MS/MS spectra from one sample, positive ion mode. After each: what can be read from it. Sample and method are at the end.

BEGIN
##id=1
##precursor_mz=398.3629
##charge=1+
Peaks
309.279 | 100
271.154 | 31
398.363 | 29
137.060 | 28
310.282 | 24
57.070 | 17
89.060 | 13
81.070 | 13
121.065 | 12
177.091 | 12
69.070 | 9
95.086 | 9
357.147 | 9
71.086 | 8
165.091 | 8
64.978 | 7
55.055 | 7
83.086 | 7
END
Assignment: Ion formula probably C24H48NO3+. Confidence 0.83. RT 5.5 min.
Peak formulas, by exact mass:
- 398.363 C24H48NO3+ precursor
- 309.279 C20H37O2+ loss of C4H11NO
- 165.091 C10H13O2+
- 137.060 C8H9O2+
- 121.065 C8H9O+
- 95.086 C7H11+
- 83.086 C6H11+
- 81.070 C6H9+
- 71.086 C5H11+
- 69.070 C5H9+
- 57.070 C4H9+
- 55.055 C4H7+

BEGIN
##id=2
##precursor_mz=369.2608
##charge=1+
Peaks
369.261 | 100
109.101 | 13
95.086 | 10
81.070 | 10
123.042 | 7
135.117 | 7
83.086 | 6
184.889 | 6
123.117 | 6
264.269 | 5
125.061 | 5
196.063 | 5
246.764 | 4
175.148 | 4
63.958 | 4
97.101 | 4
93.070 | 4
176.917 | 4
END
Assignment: Likely formula C19H38O5 ([M+Na]+, ion C19H38NaO5+). This ion alone may not settle the call. Confidence 0.85. RT 6.3 min.
Peak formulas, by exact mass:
- 369.261 C19H38NaO5+ precursor
- 175.148 C13H19+
- 135.117 C10H15+
- 123.117 C9H15+
- 123.042 C5H8NaO2+
- 109.101 C8H13+
- 97.101 C7H13+
- 95.086 C7H11+
- 93.070 C7H9+
- 83.086 C6H11+
- 81.070 C6H9+

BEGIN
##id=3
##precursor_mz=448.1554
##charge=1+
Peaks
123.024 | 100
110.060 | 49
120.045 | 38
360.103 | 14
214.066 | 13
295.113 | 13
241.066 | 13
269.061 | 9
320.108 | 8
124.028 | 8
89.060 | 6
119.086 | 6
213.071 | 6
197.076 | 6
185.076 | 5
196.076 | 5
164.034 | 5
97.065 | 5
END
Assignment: Ion formula probably C26H23FNO5+. Confidence 0.72. RT 5.6 min.
Peak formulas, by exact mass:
- 295.113 C19H16FO2+
- 197.076 C14H10F+
- 185.076 C13H10F+
- 164.034 C8H6NO3+
- 123.024 C7H4FO+
- 110.060 C6H8NO+
- 97.065 C6H9O+

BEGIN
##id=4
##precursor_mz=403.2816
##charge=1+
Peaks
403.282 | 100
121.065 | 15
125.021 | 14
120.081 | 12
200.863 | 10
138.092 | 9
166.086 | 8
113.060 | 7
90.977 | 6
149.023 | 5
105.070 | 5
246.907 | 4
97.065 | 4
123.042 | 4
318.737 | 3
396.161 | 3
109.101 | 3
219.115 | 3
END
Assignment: Small ions: 138.092 C8H12NO+, 121.065 C8H9O+, 120.081 C8H10N+, 113.060 C6H9O2+, 109.101 C8H13+, 105.070 C8H9+, 97.065 C6H9O+. Often a marker: 120.081 (phenylalanine immonium); isomers are possible. Formula: undetermined. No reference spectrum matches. RT 6.9 min.

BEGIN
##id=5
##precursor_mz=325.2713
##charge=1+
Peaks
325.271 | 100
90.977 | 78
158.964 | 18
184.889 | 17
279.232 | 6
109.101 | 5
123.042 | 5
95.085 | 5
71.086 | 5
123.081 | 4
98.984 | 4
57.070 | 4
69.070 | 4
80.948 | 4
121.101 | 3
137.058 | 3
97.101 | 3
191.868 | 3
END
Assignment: Composition C18H38NaO3+; not identified further. This ion alone may not settle the call. Much of the strong signal is not assigned to this ion. RT 6.8 min.

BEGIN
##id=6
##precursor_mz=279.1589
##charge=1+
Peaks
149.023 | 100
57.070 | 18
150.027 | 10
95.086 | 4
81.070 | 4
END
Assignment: Tentatively Dibutyl phthalate, CCCCOC(=O)c1ccccc1C(=O)OCCCC or a related isomer (C16H22O4, [M+H]+). Confidence 0.58. RT 5.8 min.
Structure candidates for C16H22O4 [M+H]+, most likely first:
- Dibutyl phthalate, CCCCOC(=O)c1ccccc1C(=O)OCCCC 0.58
- Diisobutyl phthalate, CC(C)COC(=O)c1ccccc1C(=O)OCC(C)C 0.08
- other 0.34
Peak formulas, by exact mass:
- 149.023 C8H5O3+
- 95.086 C7H11+
- 81.070 C6H9+
- 57.070 C4H9+

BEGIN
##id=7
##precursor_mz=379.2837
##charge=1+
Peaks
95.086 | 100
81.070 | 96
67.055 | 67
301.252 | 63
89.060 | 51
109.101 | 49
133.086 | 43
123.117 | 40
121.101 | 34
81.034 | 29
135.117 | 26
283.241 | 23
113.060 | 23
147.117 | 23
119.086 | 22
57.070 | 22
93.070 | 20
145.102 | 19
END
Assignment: Likely formula C23H38O4 ([M+H]+, ion C23H39O4+). Confidence 0.80. RT 5.5 min.
Structure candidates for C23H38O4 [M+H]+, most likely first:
- Persenone A, CCCCCC=CCC=CCCCCCC=CC(=O)CC(O)COC(C)=O 0.17
- other 0.83
Peak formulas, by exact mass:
- 301.252 C21H33O+ loss of C2H6O3
- 283.241 C21H31+ loss of C2H8O4
- 147.117 C11H15+
- 145.102 C11H13+
- 135.117 C10H15+
- 123.117 C9H15+
- 121.101 C9H13+
- 119.086 C9H11+
- 113.060 C6H9O2+
- 109.101 C8H13+
- 95.086 C7H11+
- 93.070 C7H9+
- 81.070 C6H9+
- 81.034 C5H5O+
- 67.055 C5H7+
- 57.070 C4H9+

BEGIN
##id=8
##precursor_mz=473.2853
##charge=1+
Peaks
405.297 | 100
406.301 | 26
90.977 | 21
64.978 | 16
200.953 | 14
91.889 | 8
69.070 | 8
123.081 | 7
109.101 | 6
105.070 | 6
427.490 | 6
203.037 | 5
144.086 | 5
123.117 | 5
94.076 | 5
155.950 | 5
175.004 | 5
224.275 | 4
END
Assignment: Small ions: 123.117 C9H15+, 123.081 C8H11O+, 109.101 C8H13+, 105.070 C8H9+, 69.070 C5H9+. Candidate ion formulas, none certain: C23H41N2O8+, score 0.14. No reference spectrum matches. RT 6.6 min.

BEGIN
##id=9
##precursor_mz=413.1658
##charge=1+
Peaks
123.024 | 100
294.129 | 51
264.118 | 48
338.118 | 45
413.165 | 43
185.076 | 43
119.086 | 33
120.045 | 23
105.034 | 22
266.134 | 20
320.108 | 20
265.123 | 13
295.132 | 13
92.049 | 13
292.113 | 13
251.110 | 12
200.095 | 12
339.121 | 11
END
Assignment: Small ions: 119.086 C9H11+, 92.049 C6H6N+. Candidate ion formulas, none certain: C26H22FN2O2+, score 0.09. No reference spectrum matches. RT 5.6 min.

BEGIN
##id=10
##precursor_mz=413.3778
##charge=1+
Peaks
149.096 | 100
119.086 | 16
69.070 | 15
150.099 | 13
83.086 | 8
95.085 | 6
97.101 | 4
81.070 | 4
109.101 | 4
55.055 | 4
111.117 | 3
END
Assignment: Likely formula C29H48O ([M+H]+, ion C29H49O+). Likely class: Prenol lipids. Confidence 0.76. RT 7.0 min.
Structure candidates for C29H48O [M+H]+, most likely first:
- CC(C)=CCCC(C)CCCC(C)CCCC1(C)CCc2c(C)cc(C)c(C)c2O1 (in silico) 0.10
- other 0.90
Peak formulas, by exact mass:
- 149.096 C10H13O+
- 119.086 C9H11+
- 97.101 C7H13+
- 95.085 C7H11+
- 83.086 C6H11+
- 81.070 C6H9+
- 69.070 C5H9+

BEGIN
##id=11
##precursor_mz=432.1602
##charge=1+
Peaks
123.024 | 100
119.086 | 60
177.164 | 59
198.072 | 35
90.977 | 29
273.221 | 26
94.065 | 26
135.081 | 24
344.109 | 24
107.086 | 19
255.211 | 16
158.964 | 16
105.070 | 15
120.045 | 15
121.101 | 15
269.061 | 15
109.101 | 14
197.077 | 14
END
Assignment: Small ions: 135.081 C9H11O+, 121.101 C9H13+, 119.086 C9H11+, 109.101 C8H13+, 107.086 C8H11+, 105.070 C8H9+, 94.065 C6H8N+. Formula: undetermined. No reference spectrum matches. RT 5.5 min.

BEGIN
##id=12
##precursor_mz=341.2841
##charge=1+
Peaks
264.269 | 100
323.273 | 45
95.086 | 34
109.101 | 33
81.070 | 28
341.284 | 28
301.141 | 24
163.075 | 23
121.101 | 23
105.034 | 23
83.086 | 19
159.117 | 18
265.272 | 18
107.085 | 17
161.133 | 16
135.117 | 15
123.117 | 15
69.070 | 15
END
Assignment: Composition C24H37O+; not identified further. Likely class: Steroids and steroid derivatives. A better scan would help confirm this. Confidence 0.97. RT 5.8 min.
Peak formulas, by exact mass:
- 341.284 C24H37O+ precursor
- 323.273 C24H35+ loss of H2O
- 161.133 C12H17+
- 159.117 C12H15+
- 135.117 C10H15+
- 123.117 C9H15+
- 121.101 C9H13+
- 109.101 C8H13+
- 107.085 C8H11+
- 105.034 C7H5O+
- 95.086 C7H11+
- 83.086 C6H11+
- 81.070 C6H9+
- 69.070 C5H9+

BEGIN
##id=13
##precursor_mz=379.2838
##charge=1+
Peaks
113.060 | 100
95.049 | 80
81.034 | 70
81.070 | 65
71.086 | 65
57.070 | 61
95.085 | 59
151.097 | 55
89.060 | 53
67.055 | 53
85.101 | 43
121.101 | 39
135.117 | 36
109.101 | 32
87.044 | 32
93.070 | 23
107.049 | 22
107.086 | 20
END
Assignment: Ion formula probably C23H39O4+. Confidence 0.51. RT 6.6 min.
Structure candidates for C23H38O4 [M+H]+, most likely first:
- Persenone A, CCCCCC=CCC=CCCCCCC=CC(=O)CC(O)COC(C)=O 0.19
- other 0.81
Peak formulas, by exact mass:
- 151.097 C6H15O4+
- 135.117 C10H15+
- 121.101 C9H13+
- 113.060 C6H9O2+
- 109.101 C8H13+
- 107.086 C8H11+
- 107.049 C7H7O+
- 95.085 C7H11+
- 95.049 C6H7O+
- 93.070 C7H9+
- 87.044 C4H7O2+
- 85.101 C6H13+
- 81.070 C6H9+
- 81.034 C5H5O+
- 71.086 C5H11+
- 67.055 C5H7+
- 57.070 C4H9+

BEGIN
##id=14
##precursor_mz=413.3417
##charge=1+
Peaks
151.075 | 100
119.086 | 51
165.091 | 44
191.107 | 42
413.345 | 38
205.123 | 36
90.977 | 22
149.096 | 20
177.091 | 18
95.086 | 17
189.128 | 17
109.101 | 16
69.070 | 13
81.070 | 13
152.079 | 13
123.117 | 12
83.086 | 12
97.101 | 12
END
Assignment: Likely formula C28H44O2 ([M+H]+, ion C28H45O2+). Confidence 0.77. RT 6.5 min.
Structure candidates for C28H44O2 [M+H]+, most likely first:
- CC(C)=CCCC(C)CCCC(C)=CCCC1(C)CCc2cc(O)c(C)c(C)c2O1 0.24
- CC(=CCCC1(C)CCc2c(C)c(O)cc(C)c2O1)CCC=C(C)CCCC(C)C 0.14
- C=CC(C(C)CCC=C(C)CCCC(C)C)C1(C)CCc2c(C)c(O)cc(C)c2O1 0.03
- other 0.59
Peak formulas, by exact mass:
- 413.345 C28H45O2+ precursor
- 205.123 C13H17O2+
- 191.107 C12H15O2+
- 189.128 C13H17O+
- 177.091 C11H13O2+
- 165.091 C10H13O2+
- 151.075 C9H11O2+
- 149.096 C10H13O+
- 123.117 C9H15+
- 119.086 C9H11+
- 109.101 C8H13+
- 97.101 C7H13+
- 95.086 C7H11+
- 83.086 C6H11+
- 81.070 C6H9+
- 69.070 C5H9+

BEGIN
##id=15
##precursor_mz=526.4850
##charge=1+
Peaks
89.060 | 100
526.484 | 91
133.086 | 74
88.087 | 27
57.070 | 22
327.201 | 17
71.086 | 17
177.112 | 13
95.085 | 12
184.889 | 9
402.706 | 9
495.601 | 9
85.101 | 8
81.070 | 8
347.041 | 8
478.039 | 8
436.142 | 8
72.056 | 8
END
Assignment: Small ions: 133.086 C6H13O3+, 95.085 C7H11+, 89.060 C4H9O2+, 88.087 C3H10N3+, 85.101 C6H13+, 81.070 C6H9+, 72.056 C2H6N3+, 71.086 C5H11+, 57.070 C4H9+. Often a marker: 133.086 (polyethylene glycol unit), 89.060 (polyethylene glycol unit); isomers are possible. Formula: undetermined. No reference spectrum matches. RT 6.5 min.

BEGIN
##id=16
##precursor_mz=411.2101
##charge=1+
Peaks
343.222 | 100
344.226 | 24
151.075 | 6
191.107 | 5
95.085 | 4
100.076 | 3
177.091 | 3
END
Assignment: Candidate ion formulas, none certain: C18H32N2NaO7+, score 0.11. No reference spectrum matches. RT 6.2 min.

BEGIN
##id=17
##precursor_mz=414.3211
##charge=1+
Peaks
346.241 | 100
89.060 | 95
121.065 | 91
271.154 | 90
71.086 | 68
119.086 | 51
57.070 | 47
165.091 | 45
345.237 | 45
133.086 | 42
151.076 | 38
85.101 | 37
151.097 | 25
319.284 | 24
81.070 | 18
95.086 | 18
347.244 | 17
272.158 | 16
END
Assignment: Likely formula C23H40O5 ([M+NH4]+, ion C23H44NO5+). Confidence 0.97. RT 5.9 min.
Structure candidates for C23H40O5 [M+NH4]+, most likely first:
- nonoxynol 4, CCCCCCCCCc1ccc(OCCOCCOCCOCCO)cc1 0.06
- CCCCCCC(C)(C)c1ccc(OCCOCCOCCOCCO)cc1 0.04
- other 0.90
Peak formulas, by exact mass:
- 319.284 C18H39O4+ loss of C5H5NO
- 271.154 C14H23O5+
- 165.091 C10H13O2+
- 151.097 C6H15O4+
- 151.076 C9H11O2+
- 121.065 C8H9O+
- 119.086 C9H11+
- 95.086 C7H11+
- 85.101 C6H13+
- 81.070 C6H9+
- 71.086 C5H11+
- 57.070 C4H9+

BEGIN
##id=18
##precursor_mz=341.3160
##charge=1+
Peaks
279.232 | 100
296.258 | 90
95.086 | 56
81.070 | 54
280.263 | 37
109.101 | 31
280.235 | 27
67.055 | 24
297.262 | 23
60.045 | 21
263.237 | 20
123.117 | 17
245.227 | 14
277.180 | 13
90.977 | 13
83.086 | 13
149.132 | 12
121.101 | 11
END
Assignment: Ion formula probably C20H41N2O2+. A better scan would help confirm this. Confidence 0.78. RT 5.2 min.
Peak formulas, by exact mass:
- 296.258 C18H34NO2+ loss of C2H7N
- 280.263 C18H34NO+ loss of C2H7NO
- 263.237 C18H31O+ loss of C2H10N2O
- 245.227 C18H29+ loss of C2H12N2O2
- 149.132 C11H17+
- 123.117 C9H15+
- 121.101 C9H13+
- 109.101 C8H13+
- 95.086 C7H11+
- 83.086 C6H11+
- 81.070 C6H9+
- 67.055 C5H7+
- 60.045 C2H6NO+

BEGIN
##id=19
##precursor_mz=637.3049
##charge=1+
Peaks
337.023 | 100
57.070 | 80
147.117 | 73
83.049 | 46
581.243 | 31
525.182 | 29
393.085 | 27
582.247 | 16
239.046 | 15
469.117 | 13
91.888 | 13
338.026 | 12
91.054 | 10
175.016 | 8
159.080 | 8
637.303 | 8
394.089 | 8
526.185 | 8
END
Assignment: Ion formula probably C33H51O8P2+. Confidence 0.66. RT 6.7 min.
Structure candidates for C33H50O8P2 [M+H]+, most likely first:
- CC(C)(C)c1ccc(OP2(=O)OCC3(CO2)COP(=O)(Oc2ccc(C(C)(C)C)cc2C(C)(C)C)OC3)c(C(C)(C)C)c1 0.49
- other 0.51
Peak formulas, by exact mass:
- 637.303 C33H51O8P2+ precursor
- 581.243 C29H43O8P2+ loss of C4H8
- 525.182 C25H35O8P2+
- 469.117 C21H27O8P2+
- 393.085 C15H23O8P2+
- 337.023 C11H15O8P2+
- 239.046 C11H12O4P+
- 175.016 C6H8O4P+
- 159.080 C11H11O+
- 147.117 C11H15+
- 91.054 C7H7+
- 83.049 C5H7O+
- 57.070 C4H9+

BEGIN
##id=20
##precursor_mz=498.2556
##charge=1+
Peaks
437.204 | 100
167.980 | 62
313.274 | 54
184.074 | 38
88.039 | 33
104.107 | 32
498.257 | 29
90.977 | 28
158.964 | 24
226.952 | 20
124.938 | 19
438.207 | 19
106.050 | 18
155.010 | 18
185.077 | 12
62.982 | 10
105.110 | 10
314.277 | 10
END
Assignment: Small ions: 106.050 C3H8NO3+, 104.107 C5H14NO+, 88.039 C3H6NO2+. Often a marker: 104.107 (choline); isomers are possible. Formula: undetermined. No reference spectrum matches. RT 5.3 min.

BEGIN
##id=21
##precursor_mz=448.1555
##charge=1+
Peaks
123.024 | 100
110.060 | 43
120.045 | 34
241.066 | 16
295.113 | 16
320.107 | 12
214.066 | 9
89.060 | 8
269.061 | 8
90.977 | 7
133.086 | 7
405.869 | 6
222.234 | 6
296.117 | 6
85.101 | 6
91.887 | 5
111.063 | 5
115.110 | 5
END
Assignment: Ion formula probably C26H23FNO5+. Confidence 0.72. RT 5.1 min.
Peak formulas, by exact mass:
- 295.113 C19H16FO2+
- 214.066 C13H9FNO+
- 123.024 C7H4FO+
- 110.060 C6H8NO+
- 85.101 C6H13+

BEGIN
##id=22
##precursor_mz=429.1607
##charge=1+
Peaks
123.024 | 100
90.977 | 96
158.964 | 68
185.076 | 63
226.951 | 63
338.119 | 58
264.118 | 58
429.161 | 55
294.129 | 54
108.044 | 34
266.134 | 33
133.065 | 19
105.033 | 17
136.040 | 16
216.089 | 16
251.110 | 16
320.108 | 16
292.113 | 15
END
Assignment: Small ions: 108.044 C6H6NO+. Formula: undetermined. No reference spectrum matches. RT 5.4 min.

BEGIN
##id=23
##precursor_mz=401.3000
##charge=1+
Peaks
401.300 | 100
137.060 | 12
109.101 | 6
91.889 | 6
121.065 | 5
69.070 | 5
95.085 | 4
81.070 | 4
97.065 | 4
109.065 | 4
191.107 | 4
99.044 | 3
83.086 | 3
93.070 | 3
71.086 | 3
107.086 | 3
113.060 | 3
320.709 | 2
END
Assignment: Small ions: 137.060 C8H9O2+, 121.065 C8H9O+, 113.060 C6H9O2+, 109.101 C8H13+, 109.065 C7H9O+, 107.086 C8H11+, 99.044 C5H7O2+, 97.065 C6H9O+, 95.085 C7H11+, 93.070 C7H9+, 83.086 C6H11+, 81.070 C6H9+, 71.086 C5H11+, 69.070 C5H9+. Formula: undetermined. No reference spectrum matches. RT 7.0 min.

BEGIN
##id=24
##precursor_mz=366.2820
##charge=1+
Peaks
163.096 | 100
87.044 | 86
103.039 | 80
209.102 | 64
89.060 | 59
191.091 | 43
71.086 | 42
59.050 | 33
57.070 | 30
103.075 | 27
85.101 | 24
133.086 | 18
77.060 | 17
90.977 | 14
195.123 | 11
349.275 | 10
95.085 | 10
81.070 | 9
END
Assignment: Small ions: 163.096 C7H15O4+, 133.086 C6H13O3+, 103.075 C5H11O2+, 103.039 C4H7O3+, 95.085 C7H11+, 89.060 C4H9O2+, 87.044 C4H7O2+, 85.101 C6H13+, 81.070 C6H9+, 77.060 C3H9O2+, 71.086 C5H11+, 59.050 C3H7O+, 57.070 C4H9+. Often a marker: 133.086 (polyethylene glycol unit), 89.060 (polyethylene glycol unit); isomers are possible. Formula: undetermined. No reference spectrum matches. RT 5.5 min.

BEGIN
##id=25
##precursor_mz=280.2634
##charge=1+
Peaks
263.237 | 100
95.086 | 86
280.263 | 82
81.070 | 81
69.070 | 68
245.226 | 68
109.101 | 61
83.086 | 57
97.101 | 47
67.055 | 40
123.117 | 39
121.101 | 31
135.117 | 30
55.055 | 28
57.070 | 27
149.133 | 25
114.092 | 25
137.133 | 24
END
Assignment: Composition C18H34NO+; not identified further. Likely class: Fatty Acyls. Confidence 1.00. RT 6.2 min.
Peak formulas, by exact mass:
- 280.263 C18H34NO+ precursor
- 263.237 C18H31O+ loss of NH3
- 245.226 C18H29+ loss of H2O + NH3
- 149.133 C11H17+
- 137.133 C10H17+
- 135.117 C10H15+
- 123.117 C9H15+
- 121.101 C9H13+
- 114.092 C6H12NO+
- 109.101 C8H13+
- 97.101 C7H13+
- 95.086 C7H11+
- 83.086 C6H11+
- 81.070 C6H9+
- 69.070 C5H9+
- 67.055 C5H7+
- 57.070 C4H9+
- 55.055 C4H7+

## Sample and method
Species: Homo sapiens
Instrument: Q Exactive
This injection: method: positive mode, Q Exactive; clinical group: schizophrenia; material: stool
Data set: Schizophrenia and aging study
Tags: Metabolomics, Stool, LC/MS
MassIVE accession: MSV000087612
